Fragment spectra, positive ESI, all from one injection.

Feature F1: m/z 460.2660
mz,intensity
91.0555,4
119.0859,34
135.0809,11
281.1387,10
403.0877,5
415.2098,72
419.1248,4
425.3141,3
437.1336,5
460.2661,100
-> Losses from the precursor: C2H7N to 415.2098. Low-mass fragments fit 119.0859 C9H11+. No formula scored well. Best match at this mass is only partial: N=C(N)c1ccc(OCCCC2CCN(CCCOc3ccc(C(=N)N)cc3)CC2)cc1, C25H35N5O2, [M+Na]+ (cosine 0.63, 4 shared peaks). Retention 2.0 min.

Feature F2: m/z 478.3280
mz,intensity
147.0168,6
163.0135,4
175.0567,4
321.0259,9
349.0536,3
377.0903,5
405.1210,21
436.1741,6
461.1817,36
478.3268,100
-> Ion formula probably C24H49NO6P+. This ion alone may not settle the call. Retention 1.7 min.

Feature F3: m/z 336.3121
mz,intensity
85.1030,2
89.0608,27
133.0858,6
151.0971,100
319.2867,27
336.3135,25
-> Losses from the precursor: NH3 to 319.2867. Low-mass fragments fit 89.0608 C4H9O2+. No formula scored well. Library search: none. Retention 1.9 min.

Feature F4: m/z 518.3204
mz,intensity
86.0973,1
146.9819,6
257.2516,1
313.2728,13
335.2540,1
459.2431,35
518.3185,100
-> The ion is C24H50NNaO7P+. Retention 1.5 min.

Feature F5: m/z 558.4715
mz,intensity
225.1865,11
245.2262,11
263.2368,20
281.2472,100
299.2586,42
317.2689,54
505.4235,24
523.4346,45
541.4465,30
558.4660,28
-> Ion formula probably C32H64NO6+. (p = 0.89). Retention 1.9 min.
Peaks:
- 225.1865 = C14H25O2+
- 245.2262 = C18H29+
- 263.2368 = C18H31O+
- 281.2472 = C18H33O2+
- 299.2586 = C18H35O3+
- 317.2689 = C18H37O4+
- 505.4235 = C32H57O4+ (2 H2O + NH3 lost)
- 523.4346 = C32H59O5+ (H2O + NH3 lost)
- 541.4465 = C32H61O6+ (NH3 lost)

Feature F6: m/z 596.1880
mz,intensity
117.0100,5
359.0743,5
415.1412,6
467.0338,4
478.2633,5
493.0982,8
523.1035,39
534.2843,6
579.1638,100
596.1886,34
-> Losses from the precursor: NH3 to 579.1638. Tentative formulas, best first: C34H30NO9+, score 0.56; C28H37BrF2N3O4+, score 0.32. The first would be C34H26O9 as [M+NH4]+. If C34H30NO9+: fragment formulas: 579.1638 C34H27O9+, 523.1035 C30H19O9+, 415.1412 C22H23O8+, 359.0743 C18H15O8+. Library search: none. Retention 1.5 min.

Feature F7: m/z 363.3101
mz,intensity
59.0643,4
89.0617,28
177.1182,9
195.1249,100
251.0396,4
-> Ion formula probably C20H43O5+. This scan alone may not settle the call. Some main peaks are unassigned, so the spectrum may be mixed. Retention 1.8 min.

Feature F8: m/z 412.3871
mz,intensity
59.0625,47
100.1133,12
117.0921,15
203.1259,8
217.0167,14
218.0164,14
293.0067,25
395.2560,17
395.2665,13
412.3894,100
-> Low-mass fragments fit 117.0921 C6H13O2+, 100.1133 C6H14N+. No formula scored well. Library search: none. Retention 2.1 min.

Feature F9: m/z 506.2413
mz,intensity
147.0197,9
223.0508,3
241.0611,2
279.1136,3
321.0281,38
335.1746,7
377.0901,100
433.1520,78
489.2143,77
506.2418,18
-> C23H42NO7P2+; most likely C23H38O7P2 as [M+NH4]+. No structure assigned. (p = 0.81). Retention 2.2 min.
Structure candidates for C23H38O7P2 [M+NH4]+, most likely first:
- CC(C)(C)c1cc(C(C)(C)C)c(OP2OCC3(CO2)COP(=O)(O)OC3)c(C(C)(C)C)c1 (in silico) (0.18)
- other (0.82)
Peaks:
- 147.0197 = C5H8O3P+
- 321.0281 = C11H15O7P2+
- 335.1746 = C12H33O6P2+
- 377.0901 = C15H23O7P2+
- 433.1520 = C19H31O7P2+ (C4H11N lost)
- 489.2143 = C23H39O7P2+ (NH3 lost)
- 506.2418 = C23H42NO7P2+ (precursor)

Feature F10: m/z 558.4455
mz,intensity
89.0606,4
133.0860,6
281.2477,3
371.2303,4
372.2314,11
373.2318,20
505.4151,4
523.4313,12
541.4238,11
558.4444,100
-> The ion is C28H62NO9+. What was isolated is the M+2 isotope of that ion. Retention 1.6 min.

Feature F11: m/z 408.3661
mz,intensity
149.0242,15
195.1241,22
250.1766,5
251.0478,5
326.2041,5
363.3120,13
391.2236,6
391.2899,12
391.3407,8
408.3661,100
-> [M+NH4]+ of C22H46O5; a weak lead is 2-[2-[2-(2-tetradecoxyethoxy)ethoxy]ethoxy]ethanol, CCCCCCCCCCCCCCOCCOCCOCCOCCO or something close to it. Retention 1.9 min.

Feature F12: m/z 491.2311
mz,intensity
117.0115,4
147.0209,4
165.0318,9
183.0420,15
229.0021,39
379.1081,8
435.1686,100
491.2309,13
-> Ion formula probably C23H41O7P2+. (p = 0.59). Retention 2.0 min.
Peaks:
- 165.0318 = C5H10O4P+
- 229.0021 = C5H11O6P2+
- 379.1081 = C15H25O7P2+
- 435.1686 = C19H33O7P2+ (C4H8 lost)
- 491.2309 = C23H41O7P2+ (precursor)

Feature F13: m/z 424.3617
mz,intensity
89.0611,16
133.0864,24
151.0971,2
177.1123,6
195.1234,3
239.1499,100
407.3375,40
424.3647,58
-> Likely Laureth-5, CCCCCCCCCCCCOCCOCCOCCOCCOCCO or a close isomer (C22H46O6, [M+NH4]+). Likely class: Organooxygen compounds. (p = 0.78). Retention 1.8 min.
Structure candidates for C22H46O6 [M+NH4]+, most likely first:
- Laureth-5, CCCCCCCCCCCCOCCOCCOCCOCCOCCO (0.78)
- CCCCCCCCCCC(C)OCCOCCOCCOCCOCCO (0.04)
- other (0.18)
Peaks:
- 239.1499 = C10H23O6+
- 407.3375 = C22H47O6+ (NH3 lost)
- 424.3647 = C22H50NO6+ (precursor)

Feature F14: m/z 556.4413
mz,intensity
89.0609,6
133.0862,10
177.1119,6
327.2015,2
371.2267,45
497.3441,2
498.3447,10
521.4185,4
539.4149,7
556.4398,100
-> [M+NH4]+ of C28H58O9; a weak lead is Octaethylene glycol monododecyl ether, CCCCCCCCCCCCOCCOCCOCCOCCOCCOCCOCCOCCO or something close to it. Likely class: Organooxygen compounds. (p = 0.59). Retention 1.7 min.
Structure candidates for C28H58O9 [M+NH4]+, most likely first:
- Octaethylene glycol monododecyl ether, CCCCCCCCCCCCOCCOCCOCCOCCOCCOCCOCCOCCO (0.59)
- CCCCCCCCCCC(C)OCCOCCOCCOCCOCCOCCOCCOCCO (in silico) (0.03)
- other (0.38)
Peaks:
- 89.0609 = C4H9O2+
- 133.0862 = C6H13O3+
- 177.1119 = C8H17O4+
- 327.2015 = C14H31O8+
- 371.2267 = C16H35O9+
- 539.4149 = C28H59O9+ (NH3 lost)
- 556.4398 = C28H62NO9+ (precursor)

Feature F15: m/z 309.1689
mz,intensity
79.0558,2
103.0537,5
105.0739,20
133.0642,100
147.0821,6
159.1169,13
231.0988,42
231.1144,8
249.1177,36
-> Ion formula probably C17H25O5+. This scan alone may not settle the call. (p = 0.72). Retention 1.4 min.
Peaks:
- 103.0537 = C8H7+
- 133.0642 = C9H9O+
- 159.1169 = C12H15+

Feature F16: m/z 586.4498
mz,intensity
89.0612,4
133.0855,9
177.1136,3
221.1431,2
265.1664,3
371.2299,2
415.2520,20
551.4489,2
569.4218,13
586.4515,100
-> C29H64NO10+; most likely C29H60O10 as [M+NH4]+. No structure assigned. Likely class: Organooxygen compounds. This scan alone may not settle the call. (p = 0.87). Retention 1.3 min.
Structure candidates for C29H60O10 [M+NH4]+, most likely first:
- CCCCCCCCCCCOCCOCCOCCOCCOCCOCCOCCOCCOCCO (0.48)
- other (0.52)
Peaks:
- 133.0855 = C6H13O3+
- 265.1664 = C12H25O6+
- 371.2299 = C16H35O9+
- 415.2520 = C18H39O10+
- 586.4515 = C29H64NO10+ (precursor)

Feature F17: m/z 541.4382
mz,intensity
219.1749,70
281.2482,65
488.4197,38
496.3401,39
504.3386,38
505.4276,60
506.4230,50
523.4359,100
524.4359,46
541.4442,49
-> No formula scored well. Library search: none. Retention 1.9 min.

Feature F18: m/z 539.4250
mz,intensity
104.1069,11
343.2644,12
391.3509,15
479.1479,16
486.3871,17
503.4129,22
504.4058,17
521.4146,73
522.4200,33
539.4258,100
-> Low-mass fragments fit 104.1069 C5H14NO+. No formula scored well. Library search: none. Retention 1.5 min.

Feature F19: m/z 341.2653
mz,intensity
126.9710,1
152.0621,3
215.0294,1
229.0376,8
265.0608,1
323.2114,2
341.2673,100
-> Ion formula probably C18H38NaO4+. This ion alone may not settle the call. Retention 2.0 min.

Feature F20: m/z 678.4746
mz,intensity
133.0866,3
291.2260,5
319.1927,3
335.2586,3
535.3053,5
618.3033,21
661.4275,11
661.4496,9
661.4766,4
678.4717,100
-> Losses from the precursor: NH3 to 661.4496. Low-mass fragments fit 133.0866 C6H13O3+. No formula scored well. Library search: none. Retention 1.4 min.

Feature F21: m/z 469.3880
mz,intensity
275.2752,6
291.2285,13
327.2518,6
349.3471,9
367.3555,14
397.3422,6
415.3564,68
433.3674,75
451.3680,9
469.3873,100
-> C28H53O5+; most likely C28H52O5 as [M+H]+. No structure assigned. (p = 0.84). Retention 1.6 min.
Peaks:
- 275.2752 = C20H35+
- 327.2518 = C19H35O4+
- 349.3471 = C24H45O+
- 367.3555 = C24H47O2+
- 415.3564 = C28H47O2+ (3 H2O lost)
- 433.3674 = C28H49O3+ (2 H2O lost)
- 469.3873 = C28H53O5+ (precursor)

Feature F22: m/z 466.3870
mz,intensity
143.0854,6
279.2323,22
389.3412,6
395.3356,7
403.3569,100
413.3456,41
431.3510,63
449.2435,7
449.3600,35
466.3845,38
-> Tentatively the lipid FA 28:4;O2 (C28H48O4, [M+NH4]+). (p = 0.58). Retention 2.0 min.
Peaks:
- 143.0854 = C11H11+
- 279.2323 = C18H31O2+
- 389.3412 = C26H45O2+ (C2H7NO2 lost)
- 403.3569 = C27H47O2+ (CH5NO2 lost)
- 431.3510 = C28H47O3+ (H2O + NH3 lost)
- 449.3600 = C28H49O4+ (NH3 lost)
- 466.3845 = C28H52NO4+ (precursor)

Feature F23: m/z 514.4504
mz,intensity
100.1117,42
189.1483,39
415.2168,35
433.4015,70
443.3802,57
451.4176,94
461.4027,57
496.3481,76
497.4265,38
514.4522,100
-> Losses from the precursor: NH3 to 497.4265. Low-mass fragments fit 100.1117 C6H14N+. No formula scored well. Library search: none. Retention 2.1 min.

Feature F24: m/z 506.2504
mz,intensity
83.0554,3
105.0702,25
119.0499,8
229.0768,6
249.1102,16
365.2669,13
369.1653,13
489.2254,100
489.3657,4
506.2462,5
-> Losses from the precursor: NH3 to 489.2254. Low-mass fragments fit 105.0702 C8H9+. Tentative formulas, best first: C22H40N3O8S+, score 0.48. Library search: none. Retention 1.5 min.

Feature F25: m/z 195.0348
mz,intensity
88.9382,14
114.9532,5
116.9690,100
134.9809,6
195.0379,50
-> Likely inorganic or metal-containing ion. (p = 0.80). Retention 2.0 min.

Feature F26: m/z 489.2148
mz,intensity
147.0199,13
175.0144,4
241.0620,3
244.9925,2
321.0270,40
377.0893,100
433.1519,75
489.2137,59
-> Ion formula probably C23H39O7P2+. This ion alone may not settle the call. (p = 0.79). Retention 2.2 min.
Peaks:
- 147.0199 = C5H8O3P+
- 321.0270 = C11H15O7P2+
- 377.0893 = C15H23O7P2+
- 433.1519 = C19H31O7P2+ (C4H8 lost)
- 489.2137 = C23H39O7P2+ (precursor)

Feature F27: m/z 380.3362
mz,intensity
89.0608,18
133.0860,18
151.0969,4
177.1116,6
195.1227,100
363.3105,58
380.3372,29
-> Likely 3,6,9,12-Tetraoxatetracosan-1-ol, CCCCCCCCCCCCOCCOCCOCCOCCO or a close isomer (C20H42O5, [M+NH4]+). Likely class: Organooxygen compounds. (p = 0.79). Retention 1.8 min.
Structure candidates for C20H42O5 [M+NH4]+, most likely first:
- 3,6,9,12-Tetraoxatetracosan-1-ol, CCCCCCCCCCCCOCCOCCOCCOCCO (0.79)
- 2-[2-[2-[2-(3-methylundecoxy)ethoxy]ethoxy]ethoxy]ethanol, CCCCCCCCC(C)CCOCCOCCOCCOCCO (0.04)
- other (0.17)
Peaks:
- 195.1227 = C8H19O5+
- 363.3105 = C20H43O5+ (NH3 lost)
- 380.3372 = C20H46NO5+ (precursor)

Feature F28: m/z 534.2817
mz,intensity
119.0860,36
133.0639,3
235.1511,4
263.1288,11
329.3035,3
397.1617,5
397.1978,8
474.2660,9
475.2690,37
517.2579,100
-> Losses from the precursor: NH3 to 517.2579. Low-mass fragments fit 119.0860 C9H11+. Tentative formulas, best first: C24H44N3O8S+, score 0.32. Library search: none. Retention 2.0 min.

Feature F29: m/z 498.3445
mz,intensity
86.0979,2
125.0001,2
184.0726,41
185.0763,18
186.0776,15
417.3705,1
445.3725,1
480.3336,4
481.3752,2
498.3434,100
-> Ion formula probably C24H51NO7P+. What was isolated is the M+2 isotope of that ion. (p = 0.88). Retention 1.5 min.

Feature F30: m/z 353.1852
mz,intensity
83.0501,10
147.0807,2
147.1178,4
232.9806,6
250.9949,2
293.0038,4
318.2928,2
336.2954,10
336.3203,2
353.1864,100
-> Low-mass fragments fit 147.1178 C11H15+, 83.0501 C5H7O+. No formula scored well. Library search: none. Retention 2.1 min.

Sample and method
Source: Homo sapiens
Time: 3 months
Treatment: aromatase inhibitor therapy
Clinical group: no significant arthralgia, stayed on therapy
Method: positive mode
Material: serum
Title: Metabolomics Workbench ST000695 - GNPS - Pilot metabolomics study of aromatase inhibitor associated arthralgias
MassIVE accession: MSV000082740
